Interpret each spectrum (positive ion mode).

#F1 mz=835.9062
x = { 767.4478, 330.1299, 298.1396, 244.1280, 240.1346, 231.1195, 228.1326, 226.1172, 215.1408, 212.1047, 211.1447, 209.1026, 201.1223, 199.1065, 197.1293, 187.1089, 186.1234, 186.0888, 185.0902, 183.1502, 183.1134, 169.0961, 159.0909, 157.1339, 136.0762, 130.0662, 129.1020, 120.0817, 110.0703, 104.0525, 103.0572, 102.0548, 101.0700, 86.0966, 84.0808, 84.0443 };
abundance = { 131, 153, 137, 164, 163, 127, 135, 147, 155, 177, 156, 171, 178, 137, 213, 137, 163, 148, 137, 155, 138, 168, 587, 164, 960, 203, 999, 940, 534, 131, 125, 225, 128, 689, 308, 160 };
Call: Small ions: 159.0909 C10H11N2+, 157.1339 C8H17N2O+, 102.0548 C4H8NO2+, 86.0966 C5H12N+, 84.0808 C5H10N+, 84.0443 C4H6NO+. Commonly read as 159.0909 (tryptophan immonium), 86.0966 (leucine or isoleucine immonium), 84.0808 (lysine or pipecolate immonium), though other structures fit. Retention time: 5.0 min.

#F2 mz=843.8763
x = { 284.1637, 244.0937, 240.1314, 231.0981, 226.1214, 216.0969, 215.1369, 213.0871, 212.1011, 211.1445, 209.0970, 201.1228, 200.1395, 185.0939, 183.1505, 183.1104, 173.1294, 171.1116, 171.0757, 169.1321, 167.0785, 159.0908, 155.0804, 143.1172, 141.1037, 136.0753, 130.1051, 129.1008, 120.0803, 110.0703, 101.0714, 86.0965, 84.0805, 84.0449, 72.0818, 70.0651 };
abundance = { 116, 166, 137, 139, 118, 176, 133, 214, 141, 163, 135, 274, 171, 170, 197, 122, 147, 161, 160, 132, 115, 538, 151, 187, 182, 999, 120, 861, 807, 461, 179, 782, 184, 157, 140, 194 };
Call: Small ions: 171.0757 C7H11N2O3+, 136.0753 C8H10NO+, 86.0965 C5H12N+, 84.0805 C5H10N+, 84.0449 C4H6NO+, 70.0651 C4H8N+. Commonly read as 136.0753 (tyrosine immonium), 86.0965 (leucine or isoleucine immonium), 84.0805 (lysine or pipecolate immonium), though other structures fit. Retention time: 5.0 min.

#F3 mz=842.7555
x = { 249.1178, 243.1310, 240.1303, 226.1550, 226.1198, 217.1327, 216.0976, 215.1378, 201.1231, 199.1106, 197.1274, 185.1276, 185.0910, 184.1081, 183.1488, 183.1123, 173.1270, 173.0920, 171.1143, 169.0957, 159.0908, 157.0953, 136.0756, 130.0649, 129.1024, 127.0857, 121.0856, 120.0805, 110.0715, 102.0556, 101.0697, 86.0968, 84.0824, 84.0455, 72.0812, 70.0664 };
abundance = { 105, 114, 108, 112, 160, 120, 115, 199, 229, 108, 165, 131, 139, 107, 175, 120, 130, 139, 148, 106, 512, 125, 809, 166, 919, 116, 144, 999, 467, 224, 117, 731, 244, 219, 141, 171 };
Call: Small ions: 173.0920 C7H13N2O3+, 136.0756 C8H10NO+, 130.0649 C9H8N+, 110.0715 C5H8N3+, 86.0968 C5H12N+, 72.0812 C4H10N+. Commonly read as 136.0756 (tyrosine immonium), 130.0649 (indole methylene), 110.0715 (histidine immonium), though other structures fit. Retention time: 5.0 min.

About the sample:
Organism: Homo sapiens
MS platform: impact
Study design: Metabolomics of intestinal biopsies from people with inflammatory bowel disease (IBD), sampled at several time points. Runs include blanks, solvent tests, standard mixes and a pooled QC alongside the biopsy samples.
Run details: clinical group: inflammatory bowel disease; material: intestinal biopsy
